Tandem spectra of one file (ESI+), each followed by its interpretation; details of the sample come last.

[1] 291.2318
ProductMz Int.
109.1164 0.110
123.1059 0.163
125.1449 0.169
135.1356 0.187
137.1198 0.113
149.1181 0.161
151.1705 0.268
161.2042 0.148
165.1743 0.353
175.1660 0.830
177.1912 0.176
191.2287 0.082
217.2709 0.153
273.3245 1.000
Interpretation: Composition C19H31O2+; not identified further. A better scan would help confirm this. Some main peaks are unassigned, so the spectrum may be mixed. Elutes at 1508 s.

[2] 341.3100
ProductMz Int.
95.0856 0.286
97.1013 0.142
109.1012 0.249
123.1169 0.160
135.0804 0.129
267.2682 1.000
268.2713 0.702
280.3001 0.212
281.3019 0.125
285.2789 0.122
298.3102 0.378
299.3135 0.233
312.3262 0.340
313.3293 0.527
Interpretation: By mass alone: 123.1169 C9H15+, 109.1012 C8H13+, 97.1013 C7H13+, 95.0856 C7H11+. Elutes at 1528 s.

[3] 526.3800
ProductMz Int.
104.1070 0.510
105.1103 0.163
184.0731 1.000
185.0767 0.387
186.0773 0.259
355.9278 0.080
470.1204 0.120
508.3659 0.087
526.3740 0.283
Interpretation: Ion formula probably C26H55NO7P+. The selected precursor is its M+2 isotope peak. Elutes at 1478 s.

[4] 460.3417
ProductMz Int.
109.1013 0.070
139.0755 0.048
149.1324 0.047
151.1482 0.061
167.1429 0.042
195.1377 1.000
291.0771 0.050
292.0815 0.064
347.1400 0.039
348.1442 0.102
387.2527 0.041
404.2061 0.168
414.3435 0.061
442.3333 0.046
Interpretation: Ion formula probably C28H46NO4+. Elutes at 1537 s.
Annotated peaks: 109.1013 = C8H13+; 139.0755 = C8H11O2+; 149.1324 = C11H17+; 151.1482 = C11H19+; 167.1429 = C11H19O+; 195.1377 = C12H19O2+; 387.2527 = C24H35O4+ (C4H11N lost); 442.3333 = C28H44NO3+ (H2O lost)

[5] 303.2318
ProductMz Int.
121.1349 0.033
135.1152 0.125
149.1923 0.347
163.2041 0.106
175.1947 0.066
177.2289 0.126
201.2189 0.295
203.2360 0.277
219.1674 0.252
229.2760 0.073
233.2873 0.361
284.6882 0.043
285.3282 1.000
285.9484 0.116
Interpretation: Composition C20H31O2+; not identified further. A better scan would help confirm this. Some main peaks are unassigned, so the spectrum may be mixed. Elutes at 1521 s.

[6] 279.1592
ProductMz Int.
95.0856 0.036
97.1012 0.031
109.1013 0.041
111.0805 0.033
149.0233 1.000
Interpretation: [M+H]+ of C16H22O4; a weak lead is Dibutyl phthalate, CCCCOC(=O)c1ccccc1C(=O)OCCCC or something close to it. Elutes at 1525 s.
Annotated peaks: 109.1013 = C8H13+; 149.0233 = C8H5O3+
Candidates for C16H22O4 [M+H]+, with the chance of each: Dibutyl phthalate, CCCCOC(=O)c1ccccc1C(=O)OCCCC 50%; Diisobutyl phthalate, CC(C)COC(=O)c1ccccc1C(=O)OCC(C)C 7%; MEHP, CCCCC(CC)COC(=O)c1ccccc1C(=O)O 5%; not listed 38%

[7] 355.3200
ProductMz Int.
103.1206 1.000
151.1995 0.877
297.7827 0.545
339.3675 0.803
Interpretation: Ion formula probably C22H43O3+. A better scan would help confirm this. Elutes at 1496 s.

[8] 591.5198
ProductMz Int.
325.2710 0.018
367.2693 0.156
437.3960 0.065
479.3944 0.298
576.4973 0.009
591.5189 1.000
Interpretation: Likely inorganic or metal-containing ion. A better scan would help confirm this. Elutes at 1540 s.

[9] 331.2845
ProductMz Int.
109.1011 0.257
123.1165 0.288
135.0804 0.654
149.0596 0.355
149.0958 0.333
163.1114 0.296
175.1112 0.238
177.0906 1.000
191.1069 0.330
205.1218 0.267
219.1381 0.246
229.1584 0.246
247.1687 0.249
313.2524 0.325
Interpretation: C19H39O4+; most likely C19H38O4 as [M+H]+. No structure assigned. Elutes at 1560 s.

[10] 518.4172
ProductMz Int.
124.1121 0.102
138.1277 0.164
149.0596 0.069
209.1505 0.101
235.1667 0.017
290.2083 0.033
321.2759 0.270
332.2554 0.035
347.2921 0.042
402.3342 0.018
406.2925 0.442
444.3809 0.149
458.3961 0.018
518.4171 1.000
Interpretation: Formula candidates: C27H56N3O6+ (100% of fragment height). By mass alone: 138.1277 C9H16N+, 124.1121 C8H14N+. Elutes at 1521 s.

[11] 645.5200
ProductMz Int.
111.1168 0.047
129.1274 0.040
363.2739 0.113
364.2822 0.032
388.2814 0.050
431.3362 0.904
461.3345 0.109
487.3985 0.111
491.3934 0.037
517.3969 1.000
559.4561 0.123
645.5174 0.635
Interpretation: Likely inorganic or metal-containing ion. A better scan would help confirm this. Elutes at 1493 s.

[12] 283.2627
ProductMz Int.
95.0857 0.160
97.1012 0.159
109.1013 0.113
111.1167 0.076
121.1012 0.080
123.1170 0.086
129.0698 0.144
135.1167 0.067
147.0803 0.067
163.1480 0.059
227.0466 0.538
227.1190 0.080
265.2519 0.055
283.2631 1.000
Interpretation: C18H35O2+; most likely C18H34O2 as [M+H]+. No structure assigned. Elutes at 1450 s.

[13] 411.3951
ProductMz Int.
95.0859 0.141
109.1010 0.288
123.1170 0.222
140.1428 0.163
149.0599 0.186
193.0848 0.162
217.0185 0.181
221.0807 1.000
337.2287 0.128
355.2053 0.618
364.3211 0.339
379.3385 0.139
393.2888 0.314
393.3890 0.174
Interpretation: By mass alone: 140.1428 C9H18N+, 123.1170 C9H15+, 109.1010 C8H13+, 95.0859 C7H11+. Elutes at 1476 s.

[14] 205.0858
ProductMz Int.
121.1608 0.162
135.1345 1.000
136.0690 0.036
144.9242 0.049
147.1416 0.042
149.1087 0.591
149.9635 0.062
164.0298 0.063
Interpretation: Composition C12H13O3+; not identified further. A better scan would help confirm this. Some main peaks are unassigned, so the spectrum may be mixed. Elutes at 1467 s.

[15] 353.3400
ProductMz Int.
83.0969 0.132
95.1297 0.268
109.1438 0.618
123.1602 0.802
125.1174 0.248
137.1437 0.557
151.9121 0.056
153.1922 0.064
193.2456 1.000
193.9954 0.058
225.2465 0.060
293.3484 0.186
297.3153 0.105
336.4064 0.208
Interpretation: Composition C23H45O2+; not identified further. A better scan would help confirm this. Some main peaks are unassigned, so the spectrum may be mixed. Elutes at 1535 s.

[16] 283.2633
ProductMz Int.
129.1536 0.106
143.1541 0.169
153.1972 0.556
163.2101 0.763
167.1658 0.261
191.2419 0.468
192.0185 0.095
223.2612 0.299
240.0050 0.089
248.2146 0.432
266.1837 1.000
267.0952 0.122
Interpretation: Composition C18H35O2+; not identified further. A better scan would help confirm this. Some main peaks are unassigned, so the spectrum may be mixed. Elutes at 1513 s.

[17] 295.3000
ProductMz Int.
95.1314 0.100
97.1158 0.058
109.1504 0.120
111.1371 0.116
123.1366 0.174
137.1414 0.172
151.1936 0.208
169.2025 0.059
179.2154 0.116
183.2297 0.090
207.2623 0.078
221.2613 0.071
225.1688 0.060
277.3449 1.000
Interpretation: Ion formula probably C20H39O+. A better scan would help confirm this. Some main peaks are unassigned, so the spectrum may be mixed. Elutes at 1510 s.

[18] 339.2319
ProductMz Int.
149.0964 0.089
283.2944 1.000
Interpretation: Composition C23H31O2+; not identified further. A better scan would help confirm this. Some main peaks are unassigned, so the spectrum may be mixed. Elutes at 1480 s.

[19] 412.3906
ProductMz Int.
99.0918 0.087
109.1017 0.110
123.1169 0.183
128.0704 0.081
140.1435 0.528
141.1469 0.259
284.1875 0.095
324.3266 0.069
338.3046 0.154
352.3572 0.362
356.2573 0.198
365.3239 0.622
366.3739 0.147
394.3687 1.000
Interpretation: By mass alone: 140.1435 C9H18N+, 123.1169 C9H15+, 109.1017 C8H13+, 99.0918 C5H11N2+. Elutes at 1538 s.

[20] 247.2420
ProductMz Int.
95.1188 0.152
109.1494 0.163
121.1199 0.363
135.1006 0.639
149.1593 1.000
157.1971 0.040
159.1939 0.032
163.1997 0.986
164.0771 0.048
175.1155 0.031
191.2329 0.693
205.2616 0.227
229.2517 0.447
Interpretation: Composition C18H31+; not identified further. A better scan would help confirm this. Some main peaks are unassigned, so the spectrum may be mixed. Elutes at 1550 s.

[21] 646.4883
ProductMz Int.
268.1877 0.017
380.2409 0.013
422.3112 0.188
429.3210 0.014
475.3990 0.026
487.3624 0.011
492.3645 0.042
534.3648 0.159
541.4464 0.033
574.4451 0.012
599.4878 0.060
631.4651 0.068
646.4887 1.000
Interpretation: Formula candidates: C35H68NO9+ (95% of fragment height). Elutes at 1474 s.

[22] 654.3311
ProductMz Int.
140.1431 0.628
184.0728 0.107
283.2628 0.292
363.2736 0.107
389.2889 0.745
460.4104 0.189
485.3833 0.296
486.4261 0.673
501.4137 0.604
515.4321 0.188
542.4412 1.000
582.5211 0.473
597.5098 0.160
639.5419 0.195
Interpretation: By mass alone: 140.1431 C9H18N+. Elutes at 1499 s.

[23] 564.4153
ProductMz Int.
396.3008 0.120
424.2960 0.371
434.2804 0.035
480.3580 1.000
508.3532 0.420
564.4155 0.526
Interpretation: Ion formula probably C35H54N3O3+. Elutes at 1462 s.
Annotated peaks: 396.3008 = C25H38N3O+; 424.2960 = C26H38N3O2+; 480.3580 = C30H46N3O2+ (C5H8O lost); 508.3532 = C31H46N3O3+ (C4H8 lost); 564.4155 = C35H54N3O3+ (precursor)

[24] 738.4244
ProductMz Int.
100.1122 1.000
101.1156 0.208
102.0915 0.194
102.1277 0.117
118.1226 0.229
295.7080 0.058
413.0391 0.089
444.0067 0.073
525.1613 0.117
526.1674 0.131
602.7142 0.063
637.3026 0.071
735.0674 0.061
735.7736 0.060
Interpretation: By mass alone: 118.1226 C6H16NO+, 102.1277 C6H16N+, 100.1122 C6H14N+. Elutes at 1441 s.

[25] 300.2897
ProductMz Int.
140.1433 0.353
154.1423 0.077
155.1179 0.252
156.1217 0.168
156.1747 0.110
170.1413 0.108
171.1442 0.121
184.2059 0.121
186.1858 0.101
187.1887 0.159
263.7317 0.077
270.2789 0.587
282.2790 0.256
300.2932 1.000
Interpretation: C18H38NO2+; most likely C18H37NO2 as [M+H]+. No structure assigned. Elutes at 1461 s.
Annotated peaks: 140.1433 = C9H18N+; 156.1747 = C10H22N+; 184.2059 = C12H26N+; 186.1858 = C11H24NO+; 270.2789 = C17H36NO+ (CH2O lost); 282.2790 = C18H36NO+ (H2O lost)

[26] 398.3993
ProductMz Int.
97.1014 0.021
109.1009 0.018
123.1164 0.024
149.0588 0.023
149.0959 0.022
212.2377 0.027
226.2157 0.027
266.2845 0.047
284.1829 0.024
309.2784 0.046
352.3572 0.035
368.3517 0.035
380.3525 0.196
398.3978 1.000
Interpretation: Ion formula probably C25H52NO2+. A better scan would help confirm this. Elutes at 1480 s.

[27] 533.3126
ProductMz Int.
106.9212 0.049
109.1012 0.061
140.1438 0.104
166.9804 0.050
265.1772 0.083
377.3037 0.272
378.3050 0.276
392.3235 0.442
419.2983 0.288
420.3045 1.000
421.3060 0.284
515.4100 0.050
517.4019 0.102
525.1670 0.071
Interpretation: By mass alone: 140.1438 C9H18N+, 109.1012 C8H13+. Elutes at 1453 s.

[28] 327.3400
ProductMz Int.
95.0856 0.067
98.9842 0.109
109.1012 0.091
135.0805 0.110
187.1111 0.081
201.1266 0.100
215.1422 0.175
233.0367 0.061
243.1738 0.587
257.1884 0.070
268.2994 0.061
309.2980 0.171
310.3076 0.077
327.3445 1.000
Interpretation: By mass alone: 109.1012 C8H13+, 95.0856 C7H11+. Elutes at 1549 s.

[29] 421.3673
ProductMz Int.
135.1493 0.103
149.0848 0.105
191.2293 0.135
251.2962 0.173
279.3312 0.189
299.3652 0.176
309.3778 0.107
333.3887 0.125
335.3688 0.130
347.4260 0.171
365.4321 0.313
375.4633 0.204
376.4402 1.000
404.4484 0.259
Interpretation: Composition C27H49O3+; not identified further. A better scan would help confirm this. Some main peaks are unassigned, so the spectrum may be mixed. Elutes at 1534 s.

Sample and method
Source: Homo sapiens
Acquired on: LTQ Orbitrap Velos
Preparation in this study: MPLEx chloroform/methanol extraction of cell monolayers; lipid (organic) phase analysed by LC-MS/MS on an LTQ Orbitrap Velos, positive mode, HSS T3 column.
Treatment: icMERS-CoV infection
Time: 48 h
Method: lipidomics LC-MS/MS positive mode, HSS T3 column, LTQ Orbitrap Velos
Material: primary human airway epithelial cells
Project: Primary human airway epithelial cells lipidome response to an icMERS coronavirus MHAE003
